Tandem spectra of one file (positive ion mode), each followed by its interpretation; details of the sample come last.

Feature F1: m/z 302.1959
strong (>30%): 102.091 [C5H12NO+] 152.071 [C8H10NO2+] 207.054
medium (5-30%): 84.081 [C5H10N+] 110.060 [C6H8NO+] 123.117 [C9H15+] 153.022 153.074 171.033 189.043 302.194 [C15H28NO5+ precursor]
weak (<5%): 81.070 [C6H9+] 86.095 103.094 128.107 [C7H14NO+] 132.066 144.099 159.115 187.027 188.072 190.049 202.087 205.039 208.058 225.066 245.129 259.147 300.161
-> Likely formula C15H27NO5 ([M+H]+, ion C15H28NO5+). This scan alone may not settle the call. Estimated probability 0.72. Observed at 0.8 min.
Structure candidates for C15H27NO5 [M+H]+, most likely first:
  CCON1C(C)(C)CC(OC(=O)CCC(=O)O)CC1(C)C: 0.11
  CC1(C)CC(OC(=O)CCC(=O)O)CC(C)(C)N1CCO: 0.08
  CC(O)N1C(C)(C)CC(OC(=O)CCC(=O)O)CC1(C)C: 0.03
  not listed: 0.78

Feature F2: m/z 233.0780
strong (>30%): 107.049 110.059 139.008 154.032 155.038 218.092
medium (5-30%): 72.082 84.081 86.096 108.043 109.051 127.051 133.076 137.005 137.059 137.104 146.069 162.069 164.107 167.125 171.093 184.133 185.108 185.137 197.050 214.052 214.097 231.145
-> By mass alone: 86.096 C5H12N+, 84.081 C5H10N+, 72.082 C4H10N+. Possible markers: 86.096 (leucine or isoleucine immonium). Observed at 0.9 min.

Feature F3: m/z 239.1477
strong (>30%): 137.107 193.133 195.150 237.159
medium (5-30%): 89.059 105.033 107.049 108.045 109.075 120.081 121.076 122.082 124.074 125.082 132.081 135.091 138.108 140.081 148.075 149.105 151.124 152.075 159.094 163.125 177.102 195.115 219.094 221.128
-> By mass alone: 89.059 C4H9O2+. Observed at 1.0 min.

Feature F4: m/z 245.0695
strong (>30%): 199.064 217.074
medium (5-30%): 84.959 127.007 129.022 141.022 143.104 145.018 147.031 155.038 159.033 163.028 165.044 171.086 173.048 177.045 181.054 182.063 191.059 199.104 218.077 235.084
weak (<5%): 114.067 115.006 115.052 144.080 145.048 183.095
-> Mass differences fit CO to 217.074, CH2O2 to 199.064, CH2O2 + H2O to 181.054. Candidate ion formulas, none certain: C8H13N4O3S+, score 0.41; C10H14ClN2O3+, score 0.14. Observed at 1.0 min.

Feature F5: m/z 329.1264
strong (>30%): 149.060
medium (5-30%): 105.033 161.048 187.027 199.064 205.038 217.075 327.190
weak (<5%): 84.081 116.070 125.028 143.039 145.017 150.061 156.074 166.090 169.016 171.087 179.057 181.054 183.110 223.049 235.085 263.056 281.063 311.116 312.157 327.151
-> Candidate ion formulas, none certain: C16H17N4O4+, score 0.23. Observed at 1.0 min.

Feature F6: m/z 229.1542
strong (>30%): 86.096 [C5H12N+] 105.033 [C7H5O+] 107.049 [C7H7O+] 114.091 [C6H12NO+] 116.070 [C5H10NO2+] 121.076 [C7H9N2+] 149.060 182.127 184.133 [C10H18NO2+ (CH3NO lost)]
medium (5-30%): 70.065 [C4H8N+] 101.060 [C5H9O2+] 108.051 110.059 [C6H8NO+] 114.066 115.095 122.080 126.066 130.121 [C7H16NO+ (C4H5NO2 lost)] 139.010 140.082 146.070 154.032 161.045 166.123 [C10H16NO+ (CH5NO2 lost)] 185.136 227.117 227.149 229.151
-> Likely formula C11H20N2O3 ([M+H]+, ion C11H21N2O3+). Likely class: Carboxylic acids and derivatives. This scan alone may not settle the call. Estimated probability 0.88. Observed at 1.0 min.
Structure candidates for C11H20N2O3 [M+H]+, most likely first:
  Leucylproline, CC(C)CC(N)C(=O)N1CCCC1C(=O)O: 0.20
  CC=C(NC(=O)C(N)CC(C)C)C(=O)OC (in silico): 0.05
  H-Ile-Pro-OH, CCC(C)C(N)C(=O)N1CCCC1C(=O)O: 0.04
  not listed: 0.71

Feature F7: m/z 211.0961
strong (>30%): 105.033 [C7H5O+] 149.059 [C9H9O2+ (C2H6O2 lost)]
medium (5-30%): 77.038 [C6H5+] 84.959 93.070 [C7H9+] 95.058 102.970 108.067 109.075 111.091 114.091 121.074 122.060 122.083 135.090 136.098 147.092 149.105 151.123 153.102 164.104 169.061 176.978 179.999 181.006 191.119 193.134 209.128
-> Ion formula probably C11H15O4+. Estimated probability 0.57. Observed at 1.1 min.
Structure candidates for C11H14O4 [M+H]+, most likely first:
  2-(2-Hydroxyethoxy)ethyl benzoate, O=C(OCCOCCO)c1ccccc1: 0.34
  not listed: 0.66

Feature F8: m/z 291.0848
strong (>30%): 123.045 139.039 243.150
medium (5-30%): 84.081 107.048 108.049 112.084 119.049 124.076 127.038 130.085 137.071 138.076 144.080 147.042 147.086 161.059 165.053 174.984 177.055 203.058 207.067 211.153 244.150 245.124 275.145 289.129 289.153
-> By mass alone: 84.081 C5H10N+. Observed at 1.3 min.

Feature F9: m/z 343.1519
strong (>30%): 105.033 [C7H5O+] 144.081 163.074 [C10H11O2+]
medium (5-30%): 84.080 110.070 121.070 130.083 139.038 [C7H7O3+] 156.102 164.076 181.083 183.097 203.061 211.115 213.038 215.023 217.076 229.035 229.154 230.031 238.107 247.049 258.025 281.033 283.115 341.124 341.157 341.180
-> [M+H]+ of C20H22O5; a weak lead is Di(propylene glycol) dibenzoate, CC(COCC(C)OC(=O)c1ccccc1)OC(=O)c1ccccc1 or something close to it. Estimated probability 0.58. Observed at 1.3 min.
Structure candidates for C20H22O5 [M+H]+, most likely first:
  Di(propylene glycol) dibenzoate, CC(COCC(C)OC(=O)c1ccccc1)OC(=O)c1ccccc1: 0.44
  2-(2-benzoyloxypropoxy)propyl benzoate, CC(COC(=O)c1ccccc1)OCC(C)OC(=O)c1ccccc1: 0.08
  3-(3-benzoyloxypropoxy)propyl benzoate, O=C(OCCCOCCCOC(=O)c1ccccc1)c1ccccc1: 0.03
  not listed: 0.45

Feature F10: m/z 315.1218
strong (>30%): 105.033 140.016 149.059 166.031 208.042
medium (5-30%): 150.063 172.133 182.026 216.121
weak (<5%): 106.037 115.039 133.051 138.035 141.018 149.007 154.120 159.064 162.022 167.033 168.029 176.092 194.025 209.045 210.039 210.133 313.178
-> [M+H]+ of C18H18O5; best candidate, uncertain: Diethylene glycol dibenzoate, O=C(OCCOCCOC(=O)c1ccccc1)c1ccccc1. Much of the strong signal is not assigned to this ion. Observed at 1.4 min.

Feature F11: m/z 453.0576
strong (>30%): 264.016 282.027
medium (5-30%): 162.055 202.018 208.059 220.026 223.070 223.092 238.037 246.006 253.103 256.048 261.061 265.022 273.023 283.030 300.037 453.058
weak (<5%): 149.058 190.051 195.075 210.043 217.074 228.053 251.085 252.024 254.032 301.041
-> Candidate ion formulas, none certain: C18H17N2O10S+, score 0.10. Observed at 1.6 min.

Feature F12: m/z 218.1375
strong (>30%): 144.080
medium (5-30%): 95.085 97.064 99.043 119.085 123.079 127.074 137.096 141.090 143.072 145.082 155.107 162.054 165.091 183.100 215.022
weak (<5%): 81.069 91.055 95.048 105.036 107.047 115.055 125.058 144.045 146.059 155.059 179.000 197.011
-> Composition C10H20NO4+; not identified further. Observed at 1.7 min.

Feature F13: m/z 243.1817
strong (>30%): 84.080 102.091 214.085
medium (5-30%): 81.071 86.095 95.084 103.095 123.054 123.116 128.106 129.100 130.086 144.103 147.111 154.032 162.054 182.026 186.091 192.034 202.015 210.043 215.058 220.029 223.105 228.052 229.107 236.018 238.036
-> By mass alone: 147.111 C6H15N2O2+, 86.095 C5H12N+, 84.080 C5H10N+, 81.071 C6H9+. Possible markers: 84.080 (lysine or pipecolate immonium). Observed at 1.7 min.

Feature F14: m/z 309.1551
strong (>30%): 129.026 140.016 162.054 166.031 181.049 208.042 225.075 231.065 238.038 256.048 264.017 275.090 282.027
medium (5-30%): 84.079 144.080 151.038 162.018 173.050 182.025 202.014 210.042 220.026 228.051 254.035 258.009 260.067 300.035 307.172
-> By mass alone: 84.079 C5H10N+. Possible markers: 84.079 (lysine or pipecolate immonium). Observed at 1.7 min.

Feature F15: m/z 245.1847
strong (>30%): 84.080 [C5H10N+] 102.090 [C5H12NO+] 123.117 [C9H15+] 162.054
medium (5-30%): 81.070 [C6H9+] 86.096 [C5H12N+] 95.086 [C7H11+] 121.063 [C8H9O+] 128.108 [C7H14NO+] 129.104 [C6H13N2O+] 130.064 [C9H8N+] 130.085 [C6H12NO2+] 134.059 [C8H8NO+] 147.112 [C6H15N2O2+ (C6H10O lost)] 171.032 187.025 192.033 202.017 208.028 210.042 214.085 215.079 217.036 217.076 220.026 228.052 235.051 238.037
-> Likely formula C12H24N2O3 ([M+H]+, ion C12H25N2O3+). Likely class: Carboxylic acids and derivatives. This scan alone may not settle the call. Estimated probability 0.82. Observed at 1.8 min.
Structure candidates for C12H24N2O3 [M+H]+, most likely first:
  Leucylleucine, CC(C)CC(N)C(=O)NC(CC(C)C)C(=O)O: 0.06
  H-Leu-Ile-OH, CCC(C)C(NC(=O)C(N)CC(C)C)C(=O)O: 0.06
  H-Ile-Leu-OH, CCC(C)C(N)C(=O)NC(CC(C)C)C(=O)O: 0.03
  not listed: 0.85

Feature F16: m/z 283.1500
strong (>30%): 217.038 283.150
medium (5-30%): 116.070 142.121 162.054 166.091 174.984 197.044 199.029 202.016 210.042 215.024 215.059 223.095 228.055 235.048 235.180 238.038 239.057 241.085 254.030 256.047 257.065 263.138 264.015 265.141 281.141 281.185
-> Mass differences fit H2O to 265.141. By mass alone: 116.070 C5H10NO2+. Observed at 1.8 min.

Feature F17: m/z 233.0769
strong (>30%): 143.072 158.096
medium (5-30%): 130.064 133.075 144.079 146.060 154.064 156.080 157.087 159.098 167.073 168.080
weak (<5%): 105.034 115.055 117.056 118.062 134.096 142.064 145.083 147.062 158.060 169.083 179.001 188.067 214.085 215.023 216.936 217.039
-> Candidate ion formulas, none certain: C12H13N2OS+, score 0.20. Observed at 1.9 min.

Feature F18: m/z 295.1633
strong (>30%): 195.112 [C10H15N2O2+] 295.162 [C15H23N2O4+ precursor]
medium (5-30%): 95.059 [C5H7N2+] 101.057 107.049 [C7H7O+] 133.075 [C8H9N2+] 136.074 [C8H10NO+] 151.087 [C8H11N2O+] 161.102 177.101 [C10H13N2O+] 179.116 [C10H15N2O+] 196.114 197.008 197.126 [C10H17N2O2+ (C5H6O2 lost)] 215.020 217.133 [C13H17N2O+ (C2H6O3 lost)] 233.961 253.028 258.960 261.026 278.178 293.183
weak (<5%): 109.074 135.089 161.070 [C9H9N2O+] 171.031 277.149 293.145
-> Likely formula C15H22N2O4 ([M+H]+, ion C15H23N2O4+). This scan alone may not settle the call. Estimated probability 0.91. Observed at 1.9 min.

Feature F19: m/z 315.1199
strong (>30%): 105.032 [C7H5O+ benzoyl] 149.059 [C9H9O2+ (*CCOC(=O)c1ccccc1)]
medium (5-30%): 150.075
weak (<5%): 86.097 106.035 107.048 [C7H7O+ (*C(=O)c1ccccc1)] 163.095 173.128 186.091 192.123 210.134 219.149 237.160
-> Likely Diethylene glycol dibenzoate, O=C(OCCOCCOC(=O)c1ccccc1)c1ccccc1 (C18H18O5, [M+H]+). This scan alone may not settle the call. Estimated probability 0.85. Observed at 1.9 min.
Structure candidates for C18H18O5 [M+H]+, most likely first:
  Diethylene glycol dibenzoate, O=C(OCCOCCOC(=O)c1ccccc1)c1ccccc1: 0.85
  not listed: 0.15

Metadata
Source: Homo sapiens
Mass spectrometer: impact
Sample metadata: method: C18 reverse phase, positive ESI, Bruker Maxis Impact; extract: methanol-water (1:1); material: feces; clinical group: type 1 diabetes
Title: SEED Grants - - Fecal
Repository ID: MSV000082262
